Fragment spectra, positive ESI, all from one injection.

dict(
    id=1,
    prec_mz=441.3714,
    peaks=[(136.074, 100), (165.054, 83), (182.080, 46), (203.178, 24, "C15H23+"), (229.193, 24, "C17H25+"), (215.178, 21, "C16H23+"), (175.147, 20, "C13H19+"), (163.148, 18, "C12H19+"), (161.131, 17, "C12H17+"), (123.043, 17, "C7H7O2+"), (189.163, 17, "C14H21+"), (121.101, 16, "C9H13+"), (149.132, 15, "C11H17+"), (133.101, 14, "C10H13+"), (107.085, 13, "C8H11+"), (119.048, 13, "C8H7O+"), (135.116, 13, "C10H15+"), (147.044, 13, "C9H7O2+"), (201.163, 12, "C15H21+"), (147.117, 12, "C11H15+"), (423.359, 12, "C30H47O+ loss of H2O"), (109.100, 11, "C8H13+")]
)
Tentatively Soyaspongenol C, CC1(C)C=CC2(C)CCC3(C)C(=CCC4C5(C)CCC(O)C(C)(CO)C5CCC43C)C2C1 (C30H48O2, [M+H]+). (p = 0.53). It comes off at 7.3 min.
Possible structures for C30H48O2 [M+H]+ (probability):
- Soyaspongenol C, CC1(C)C=CC2(C)CCC3(C)C(=CCC4C5(C)CCC(O)C(C)(CO)C5CCC43C)C2C1, p=0.53
- betulone, C=C(C)C1CCC2(CO)CCC3(C)C(CCC4C5(C)CCC(=O)C(C)(C)C5CCC43C)C12, p=0.05
- none of these, p=0.42

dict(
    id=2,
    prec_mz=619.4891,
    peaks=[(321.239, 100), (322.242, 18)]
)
Ion formula probably C36H68NaO6+. (p = 0.82). It comes off at 7.2 min.

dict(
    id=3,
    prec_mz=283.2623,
    peaks=[(107.085, 100, "C8H11+"), (135.116, 88, "C10H15+"), (121.101, 81, "C9H13+"), (95.085, 61, "C7H11+"), (93.070, 58, "C7H9+"), (149.132, 56, "C11H17+"), (109.100, 51, "C8H13+"), (97.065, 31, "C6H9O+"), (97.101, 30, "C7H13+"), (111.081, 24, "C7H11O+"), (153.124, 22), (163.146, 21), (81.071, 21, "C6H9+"), (79.055, 20), (123.117, 20, "C9H15+"), (177.162, 20), (125.094, 20), (105.069, 19, "C8H9+"), (91.055, 19, "C7H7+"), (139.110, 18, "C9H15O+"), (108.090, 16), (191.179, 15)]
)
C18H35O2+; most likely C18H34O2 as [M+H]+. No structure assigned. (p = 0.87). It comes off at 7.1 min.

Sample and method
Organism or sample type: Mus musculus
MS platform: impact
Study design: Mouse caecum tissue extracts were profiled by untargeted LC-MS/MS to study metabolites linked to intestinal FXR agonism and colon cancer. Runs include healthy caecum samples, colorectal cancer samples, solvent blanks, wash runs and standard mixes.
Sample: extract: methanol-water (1:1); material: caecum tissue; method: C18 RP-UHPLC, Bruker Maxis Impact, positive ESI; health: healthy
Title: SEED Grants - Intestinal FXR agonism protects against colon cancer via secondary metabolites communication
